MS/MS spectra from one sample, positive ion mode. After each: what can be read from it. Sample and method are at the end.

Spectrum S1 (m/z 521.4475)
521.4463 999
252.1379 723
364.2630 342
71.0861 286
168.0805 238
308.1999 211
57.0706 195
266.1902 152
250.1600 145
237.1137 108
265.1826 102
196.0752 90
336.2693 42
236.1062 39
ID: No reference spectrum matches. Candidate ion formulas, none certain: C35H57N2O+, score 0.28. Fragments with one fitting formula: 71.0861 C5H11+, 57.0706 C4H9+. Retention 10.3 min.

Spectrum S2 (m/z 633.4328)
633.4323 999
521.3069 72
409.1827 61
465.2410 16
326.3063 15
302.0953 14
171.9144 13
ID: Ion formula probably C35H62NaO8+. Retention 9.9 min.
Peak formulas, by exact mass: 633.4323: C35H62NaO8+ precursor | 521.3069: C27H46NaO8+ | 409.1827: C19H30NaO8+

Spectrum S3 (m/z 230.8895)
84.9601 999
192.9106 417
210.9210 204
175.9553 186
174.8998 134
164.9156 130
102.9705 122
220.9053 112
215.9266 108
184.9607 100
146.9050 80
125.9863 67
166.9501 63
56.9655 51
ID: Likely inorganic or metal-containing ion. Retention 12.3 min.

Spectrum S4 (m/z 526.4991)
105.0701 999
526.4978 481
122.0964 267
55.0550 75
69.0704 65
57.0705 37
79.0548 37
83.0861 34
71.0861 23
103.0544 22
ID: Ion formula probably C36H64NO+. Retention 11.7 min.
Peak formulas, by exact mass: 526.4978: C36H64NO+ precursor | 122.0964: C8H12N+ | 105.0701: C8H9+ | 69.0704: C5H9+ | 55.0550: C4H7+

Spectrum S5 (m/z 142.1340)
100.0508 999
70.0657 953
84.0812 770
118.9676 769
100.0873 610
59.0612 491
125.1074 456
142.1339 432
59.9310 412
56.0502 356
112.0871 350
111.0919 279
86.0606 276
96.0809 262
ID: The ion is C7H16N3+. Retention 11.5 min.
Peak formulas, by exact mass: 142.1339: C7H16N3+ precursor | 125.1074: C7H13N2+ (loss of NH3) | 112.0871: C5H10N3+ (loss of C2H6) | 111.0919: C6H11N2+ (loss of CH5N) | 100.0873: C4H10N3+ (loss of C3H6) | 96.0809: C6H10N+ (loss of CH6N2) | 84.0812: C5H10N+ (loss of C2H6N2) | 70.0657: C4H8N+ (loss of C3H8N2) | 59.0612: C2H7N2+ (loss of C5H9N) | 56.0502: C3H6N+ (loss of C4H10N2)

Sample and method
Acquired on: Q Exactive Plus
Method: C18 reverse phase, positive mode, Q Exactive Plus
State: OK
Material: backyard soil
Setting: city: Oklahoma City
Extract: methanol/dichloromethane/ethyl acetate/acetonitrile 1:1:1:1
Study: Universtiy of Oklahoma USA soils 2019
Repository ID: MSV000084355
